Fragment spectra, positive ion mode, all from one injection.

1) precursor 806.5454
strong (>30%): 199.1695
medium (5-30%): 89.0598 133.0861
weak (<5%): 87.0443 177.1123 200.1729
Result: Likely CCCCCCCCCC(=O)OCCOCCOCCOCCOCCOCCOCCOCCOCCOCCOCCOCCOCCOCCO (C38H76O16, [M+NH4]+). Likely class: Fatty Acyls. (p = 0.73). Eluted at 359 s.
Structure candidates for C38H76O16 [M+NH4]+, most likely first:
  CCCCCCCCCC(=O)OCCOCCOCCOCCOCCOCCOCCOCCOCCOCCOCCOCCOCCOCCO, p=0.73
  none of these, p=0.27
Peaks:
  89.0598 C4H9O2+ (*CCOCCO)
  199.1695 C12H23O2+ (*CCOC(=O)CCCCCCCCC)

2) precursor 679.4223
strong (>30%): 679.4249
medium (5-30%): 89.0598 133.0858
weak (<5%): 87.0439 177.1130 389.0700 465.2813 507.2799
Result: Low-mass fragments fit 89.0598 C4H9O2+, 87.0439 C4H7O2+. Often a marker: 89.0598 (polyethylene glycol unit); isomers are possible. Eluted at 359 s.

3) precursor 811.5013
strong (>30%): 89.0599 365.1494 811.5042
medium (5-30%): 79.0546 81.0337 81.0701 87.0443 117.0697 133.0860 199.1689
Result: Tentatively CCCCCCCCCC(=O)OCCOCCOCCOCCOCCOCCOCCOCCOCCOCCOCCOCCOCCOCCO (C38H76O16, [M+Na]+). Likely class: Fatty Acyls. This ion alone may not settle the call. (p = 0.68). Eluted at 359 s.
Peaks:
  79.0546 C6H7+
  81.0337 C5H5O+
  81.0701 C6H9+
  87.0443 C4H7O2+
  89.0599 C4H9O2+
  117.0697 C9H9+
  199.1689 C12H23O2+
  811.5042 precursor

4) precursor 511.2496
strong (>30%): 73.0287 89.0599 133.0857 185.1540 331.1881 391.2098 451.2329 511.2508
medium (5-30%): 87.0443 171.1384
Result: Precursor loses C6H12O6 to 331.1881. Low-mass fragments fit 171.1384 C10H19O2+, 89.0599 C4H9O2+, 87.0443 C4H7O2+, 73.0287 C3H5O2+. Often a marker: 89.0599 (polyethylene glycol unit); isomers are possible. Eluted at 335 s.

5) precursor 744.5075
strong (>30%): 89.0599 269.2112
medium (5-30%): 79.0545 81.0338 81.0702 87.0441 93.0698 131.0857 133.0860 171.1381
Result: Low-mass fragments fit 171.1381 C10H19O2+, 131.0857 C10H11+, 93.0698 C7H9+, 89.0599 C4H9O2+, 87.0441 C4H7O2+, 81.0702 C6H9+, 81.0338 C5H5O+, 79.0545 C6H7+. Often a marker: 89.0599 (polyethylene glycol unit); isomers are possible. Candidate ion formulas, none certain: C43H70NO9+ 0.15. Eluted at 345 s.

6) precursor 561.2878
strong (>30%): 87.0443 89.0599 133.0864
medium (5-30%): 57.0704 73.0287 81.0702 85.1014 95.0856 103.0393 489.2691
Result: Likely formula C25H46O12 ([M+Na]+, ion C25H46NaO12+). This ion alone may not settle the call. (p = 0.86). Eluted at 351 s.
Peaks:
  57.0704 C4H9+
  73.0287 C3H5O2+
  81.0702 C6H9+
  85.1014 C6H13+
  87.0443 C4H7O2+
  89.0599 C4H9O2+
  95.0856 C7H11+
  103.0393 C4H7O3+

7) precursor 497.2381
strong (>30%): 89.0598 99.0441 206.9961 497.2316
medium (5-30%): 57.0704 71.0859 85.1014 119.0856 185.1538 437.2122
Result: Low-mass fragments fit 119.0856 C9H11+, 99.0441 C5H7O2+, 89.0598 C4H9O2+, 85.1014 C6H13+, 71.0859 C5H11+, 57.0704 C4H9+. Often a marker: 89.0598 (polyethylene glycol unit); isomers are possible. Eluted at 341 s.

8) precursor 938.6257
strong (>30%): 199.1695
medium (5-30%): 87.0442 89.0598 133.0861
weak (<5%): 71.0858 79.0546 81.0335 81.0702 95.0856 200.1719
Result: Low-mass fragments fit 89.0598 C4H9O2+, 87.0442 C4H7O2+. Often a marker: 89.0598 (polyethylene glycol unit); isomers are possible. Eluted at 359 s.

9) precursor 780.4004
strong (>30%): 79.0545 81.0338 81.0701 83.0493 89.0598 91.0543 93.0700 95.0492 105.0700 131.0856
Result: Low-mass fragments fit 131.0856 C10H11+, 105.0700 C8H9+, 95.0492 C6H7O+, 93.0700 C7H9+, 91.0543 C7H7+, 89.0598 C4H9O2+, 83.0493 C5H7O+, 81.0701 C6H9+, 81.0338 C5H5O+, 79.0545 C6H7+. Often a marker: 91.0543 (benzyl or tropylium), 89.0598 (polyethylene glycol unit); isomers are possible. Eluted at 337 s.

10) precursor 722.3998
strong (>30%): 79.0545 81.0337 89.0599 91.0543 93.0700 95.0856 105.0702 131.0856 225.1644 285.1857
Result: Low-mass fragments fit 131.0856 C10H11+, 105.0702 C8H9+, 95.0856 C7H11+, 93.0700 C7H9+, 91.0543 C7H7+, 89.0599 C4H9O2+, 81.0337 C5H5O+, 79.0545 C6H7+. Often a marker: 91.0543 (benzyl or tropylium), 89.0599 (polyethylene glycol unit); isomers are possible. Candidate ion formulas, none certain: C31H64NO15S+ 0.09. Eluted at 347 s.

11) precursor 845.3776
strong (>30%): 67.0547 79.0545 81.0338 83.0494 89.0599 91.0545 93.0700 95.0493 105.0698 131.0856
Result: Low-mass fragments fit 131.0856 C10H11+, 105.0698 C8H9+, 95.0493 C6H7O+, 93.0700 C7H9+, 91.0545 C7H7+, 89.0599 C4H9O2+, 83.0494 C5H7O+, 81.0338 C5H5O+, 79.0545 C6H7+, 67.0547 C5H7+. Often a marker: 91.0545 (benzyl or tropylium), 89.0599 (polyethylene glycol unit); isomers are possible. Eluted at 336 s.

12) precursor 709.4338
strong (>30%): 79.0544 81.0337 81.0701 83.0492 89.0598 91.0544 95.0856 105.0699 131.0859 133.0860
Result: Likely formula C33H66O14 ([M+Na]+, ion C33H66NaO14+). This ion alone may not settle the call. (p = 0.79). Eluted at 340 s.
Peaks:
  79.0544 C6H7+
  81.0337 C5H5O+
  81.0701 C6H9+
  83.0492 C5H7O+
  89.0598 C4H9O2+
  91.0544 C7H7+
  95.0856 C7H11+
  105.0699 C8H9+
  131.0859 C10H11+

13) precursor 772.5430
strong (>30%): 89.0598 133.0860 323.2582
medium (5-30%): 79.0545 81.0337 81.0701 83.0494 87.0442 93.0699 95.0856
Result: Best ion formula, uncertain: C38H78NO14+. The call may need more than this one scan. (p = 0.73). Eluted at 342 s.
Peaks:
  79.0545 C6H7+
  81.0337 C5H5O+
  81.0701 C6H9+
  83.0494 C5H7O+
  87.0442 C4H7O2+
  89.0598 C4H9O2+
  93.0699 C7H9+
  95.0856 C7H11+
  323.2582 C20H35O3+

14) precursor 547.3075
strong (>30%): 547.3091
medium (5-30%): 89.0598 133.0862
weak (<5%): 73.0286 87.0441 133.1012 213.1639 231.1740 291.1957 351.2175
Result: Low-mass fragments fit 89.0598 C4H9O2+, 87.0441 C4H7O2+, 73.0286 C3H5O2+. Often a marker: 89.0598 (polyethylene glycol unit); isomers are possible. Eluted at 348 s.

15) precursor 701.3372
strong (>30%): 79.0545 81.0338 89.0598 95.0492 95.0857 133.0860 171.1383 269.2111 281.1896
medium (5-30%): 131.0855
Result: Candidate ion formulas, none certain: C34H53O15+ 0.81. The first would be C34H52O15 as [M+H]+. Assuming C34H53O15+: fragment formulas: 281.1896 C20H25O+, 269.2111 C16H29O3+, 171.1383 C10H19O2+, 131.0855 C10H11+, 95.0857 C7H11+, 95.0492 C6H7O+, 89.0598 C4H9O2+, 81.0338 C5H5O+, 79.0545 C6H7+. Eluted at 347 s.

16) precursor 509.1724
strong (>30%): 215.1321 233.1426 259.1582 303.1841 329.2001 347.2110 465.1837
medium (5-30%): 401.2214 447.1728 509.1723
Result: Precursor loses CO2 to 465.1837. Eluted at 338 s.

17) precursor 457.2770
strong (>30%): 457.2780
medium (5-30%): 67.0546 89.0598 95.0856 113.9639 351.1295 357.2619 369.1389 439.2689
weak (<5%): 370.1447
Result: Low-mass fragments fit 95.0856 C7H11+, 89.0598 C4H9O2+, 67.0546 C5H7+. Often a marker: 89.0598 (polyethylene glycol unit); isomers are possible. Eluted at 341 s.

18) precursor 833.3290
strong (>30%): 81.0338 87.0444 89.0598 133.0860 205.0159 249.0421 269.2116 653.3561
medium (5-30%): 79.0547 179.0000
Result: Low-mass fragments fit 89.0598 C4H9O2+, 87.0444 C4H7O2+, 81.0338 C5H5O+, 79.0547 C6H7+. Often a marker: 89.0598 (polyethylene glycol unit); isomers are possible. Eluted at 355 s.

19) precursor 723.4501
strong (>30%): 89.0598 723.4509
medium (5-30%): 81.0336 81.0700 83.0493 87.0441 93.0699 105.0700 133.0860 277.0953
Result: Likely CCCCCCCCCC(=O)OCCOCCOCCOCCOCCOCCOCCOCCOCCOCCOCCOCCO (C34H68O14, [M+Na]+). This ion alone may not settle the call. (p = 0.70). Eluted at 361 s.
Peaks:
  81.0336 C5H5O+
  81.0700 C6H9+
  83.0493 C5H7O+
  87.0441 C4H7O2+
  89.0598 C4H9O2+ (*CCOCCO)
  93.0699 C7H9+
  105.0700 C8H9+
  723.4509 precursor

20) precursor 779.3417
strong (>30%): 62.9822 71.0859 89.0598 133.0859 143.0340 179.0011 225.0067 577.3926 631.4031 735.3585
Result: Low-mass fragments fit 89.0598 C4H9O2+, 71.0859 C5H11+. Often a marker: 89.0598 (polyethylene glycol unit); isomers are possible. Eluted at 352 s.

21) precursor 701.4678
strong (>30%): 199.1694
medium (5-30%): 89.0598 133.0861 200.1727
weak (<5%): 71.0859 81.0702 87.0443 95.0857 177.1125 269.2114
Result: Likely CCCCCCCCCC(=O)OCCOCCOCCOCCOCCOCCOCCOCCOCCOCCOCCOCCO (C34H68O14, [M+H]+). Likely class: Fatty Acyls. (p = 0.74). Eluted at 361 s.
Structure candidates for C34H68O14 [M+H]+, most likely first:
  CCCCCCCCCC(=O)OCCOCCOCCOCCOCCOCCOCCOCCOCCOCCOCCOCCO, p=0.74
  none of these, p=0.26
Peaks:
  87.0443 C4H7O2+
  89.0598 C4H9O2+ (*CCOCCO)
  199.1694 C12H23O2+ (*CCOC(=O)CCCCCCCCC)
  269.2114 C16H29O3+

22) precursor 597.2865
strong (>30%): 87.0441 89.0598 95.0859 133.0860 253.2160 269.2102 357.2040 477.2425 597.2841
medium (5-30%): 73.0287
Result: Low-mass fragments fit 95.0859 C7H11+, 89.0598 C4H9O2+, 87.0441 C4H7O2+, 73.0287 C3H5O2+. Often a marker: 89.0598 (polyethylene glycol unit); isomers are possible. Candidate ion formulas, none certain: C32H46NaO7S+ 0.17. Eluted at 338 s.

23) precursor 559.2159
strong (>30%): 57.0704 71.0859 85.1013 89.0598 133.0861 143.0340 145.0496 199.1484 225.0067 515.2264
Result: Precursor loses CO2 to 515.2264. Low-mass fragments fit 89.0598 C4H9O2+, 85.1013 C6H13+, 71.0859 C5H11+, 57.0704 C4H9+. Often a marker: 89.0598 (polyethylene glycol unit); isomers are possible. Eluted at 342 s.

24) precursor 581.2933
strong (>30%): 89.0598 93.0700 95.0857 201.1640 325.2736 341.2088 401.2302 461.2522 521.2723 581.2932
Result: Likely formula C28H46O11 ([M+Na]+, ion C28H46NaO11+). This ion alone may not settle the call. (p = 0.73). Eluted at 355 s.
Peaks:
  89.0598 C4H9O2+
  93.0700 C7H9+
  95.0857 C7H11+
  201.1640 C15H21+
  325.2736 C20H37O3+
  341.2088 C20H30NaO3+
  401.2302 C22H34NaO5+ loss of C6H12O6
  521.2723 C26H42NaO9+ loss of C2H4O2
  581.2932 precursor

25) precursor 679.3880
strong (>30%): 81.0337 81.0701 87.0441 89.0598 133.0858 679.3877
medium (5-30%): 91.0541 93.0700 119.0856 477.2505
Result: Low-mass fragments fit 119.0856 C9H11+, 93.0700 C7H9+, 91.0541 C7H7+, 89.0598 C4H9O2+, 87.0441 C4H7O2+, 81.0701 C6H9+, 81.0337 C5H5O+. Often a marker: 91.0541 (benzyl or tropylium), 89.0598 (polyethylene glycol unit); isomers are possible. Candidate ion formulas, none certain: C33H59O14+ 0.16. Eluted at 346 s.

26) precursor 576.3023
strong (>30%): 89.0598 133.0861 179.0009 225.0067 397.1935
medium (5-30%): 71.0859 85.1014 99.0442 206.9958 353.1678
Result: Best ion formula, uncertain: C24H50NO12S+. This ion alone may not settle the call. (p = 0.71). Eluted at 341 s.
Peaks:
  71.0859 C5H11+
  85.1014 C6H13+
  89.0598 C4H9O2+
  99.0442 C5H7O2+
  179.0009 C5H7O5S+
  206.9958 C6H7O6S+
  225.0067 C6H9O7S+

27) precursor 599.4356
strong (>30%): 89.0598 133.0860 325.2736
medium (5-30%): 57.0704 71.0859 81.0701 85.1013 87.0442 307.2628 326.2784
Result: [M+H]+ of C30H62O11; a weak lead is CCCCCCCCCCOCCOCCOCCOCCOCCOCCOCCOCCOCCOCCO or something close to it. (p = 0.50). Eluted at 356 s.
Structure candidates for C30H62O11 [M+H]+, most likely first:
  CCCCCCCCCCOCCOCCOCCOCCOCCOCCOCCOCCOCCOCCO, p=0.13
  none of these, p=0.87
Peaks:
  57.0704 C4H9+
  71.0859 C5H11+
  81.0701 C6H9+
  85.1013 C6H13+
  87.0442 C4H7O2+
  89.0598 C4H9O2+
  307.2628 C20H35O2+
  325.2736 C20H37O3+

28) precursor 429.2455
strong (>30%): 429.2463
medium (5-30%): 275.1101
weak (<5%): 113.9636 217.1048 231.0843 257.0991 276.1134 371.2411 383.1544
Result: Likely CCCCCCCCCC(=O)OCCOCCOCCOCCOCC(=O)O (C20H38O8, [M+Na]+). (p = 0.71). Eluted at 363 s.
Structure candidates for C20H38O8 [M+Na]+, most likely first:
  CCCCCCCCCC(=O)OCCOCCOCCOCCOCC(=O)O, p=0.71
  none of these, p=0.29
Peaks:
  275.1101 C10H20NaO7+ loss of C10H18O
  371.2411 C18H36NaO6+ loss of C2H2O2
  429.2463 precursor

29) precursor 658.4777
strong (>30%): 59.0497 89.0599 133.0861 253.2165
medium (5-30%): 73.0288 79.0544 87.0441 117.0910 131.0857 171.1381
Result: Low-mass fragments fit 171.1381 C10H19O2+, 131.0857 C10H11+, 117.0910 C6H13O2+, 89.0599 C4H9O2+, 87.0441 C4H7O2+, 79.0544 C6H7+, 73.0288 C3H5O2+, 59.0497 C3H7O+. Often a marker: 89.0599 (polyethylene glycol unit); isomers are possible. Eluted at 335 s.

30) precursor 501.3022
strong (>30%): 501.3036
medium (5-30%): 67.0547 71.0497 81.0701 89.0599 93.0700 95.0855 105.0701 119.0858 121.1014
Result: Low-mass fragments fit 121.1014 C9H13+, 119.0858 C9H11+, 105.0701 C8H9+, 95.0855 C7H11+, 93.0700 C7H9+, 89.0599 C4H9O2+, 81.0701 C6H9+, 71.0497 C4H7O+, 67.0547 C5H7+. Often a marker: 89.0599 (polyethylene glycol unit); isomers are possible. Candidate ion formulas, none certain: C24H46NaO9+ 0.15. Eluted at 341 s.

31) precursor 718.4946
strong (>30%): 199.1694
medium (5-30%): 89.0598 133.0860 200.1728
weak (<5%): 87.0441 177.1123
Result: Tentatively CCCCCCCCCC(=O)OCCOCCOCCOCCOCCOCCOCCOCCOCCOCCOCCOCCO (C34H68O14, [M+NH4]+). Likely class: Fatty Acyls. (p = 0.62). Eluted at 361 s.
Structure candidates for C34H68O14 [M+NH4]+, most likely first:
  CCCCCCCCCC(=O)OCCOCCOCCOCCOCCOCCOCCOCCOCCOCCOCCOCCO, p=0.62
  none of these, p=0.38
Peaks:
  89.0598 C4H9O2+
  199.1694 C12H23O2+

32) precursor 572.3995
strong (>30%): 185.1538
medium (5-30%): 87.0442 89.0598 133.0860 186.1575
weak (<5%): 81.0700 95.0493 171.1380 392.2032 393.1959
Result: Tentatively CCCCCCCCC(=O)OCCOCCOCCOCCOCCOCCOCCOCCOCCO (C27H54O11, [M+NH4]+). (p = 0.61). Eluted at 339 s.
Structure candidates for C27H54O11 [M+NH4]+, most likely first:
  CCCCCCCCC(=O)OCCOCCOCCOCCOCCOCCOCCOCCOCCO, p=0.61
  none of these, p=0.39
Peaks:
  87.0442 C4H7O2+
  89.0598 C4H9O2+
  171.1380 C10H19O2+
  185.1538 C11H21O2+

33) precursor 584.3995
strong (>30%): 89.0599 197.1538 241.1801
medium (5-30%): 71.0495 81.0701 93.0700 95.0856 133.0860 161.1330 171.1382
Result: Likely formula C28H54O11 ([M+NH4]+, ion C28H58NO11+). (p = 0.70). Eluted at 342 s.
Structure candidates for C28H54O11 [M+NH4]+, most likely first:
  C=CCCCCCCCC(=O)OCCOCCOCCOCCOCCOCCOCCOCCOCCO (in silico), p=0.15
  none of these, p=0.85
Peaks:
  71.0495 C4H7O+
  81.0701 C6H9+
  89.0599 C4H9O2+
  93.0700 C7H9+
  95.0856 C7H11+
  161.1330 C12H17+
  171.1382 C10H19O2+
  197.1538 C12H21O2+
  241.1801 C14H25O3+

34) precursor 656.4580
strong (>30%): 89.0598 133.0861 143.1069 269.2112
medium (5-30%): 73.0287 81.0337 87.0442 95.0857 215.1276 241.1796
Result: Likely formula C32H62O12 ([M+NH4]+, ion C32H66NO12+). This scan alone may not settle the call. (p = 0.72). Eluted at 340 s.
Peaks:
  73.0287 C3H5O2+
  81.0337 C5H5O+
  87.0442 C4H7O2+
  89.0598 C4H9O2+
  95.0857 C7H11+
  143.1069 C8H15O2+
  215.1276 C11H19O4+
  241.1796 C14H25O3+
  269.2112 C16H29O3+

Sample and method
Mass spectrometer: Q Exactive
Sample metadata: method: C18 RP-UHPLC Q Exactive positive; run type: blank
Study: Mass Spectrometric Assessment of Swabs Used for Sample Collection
Keywords: Swab, metabolomics, GNPS, feces
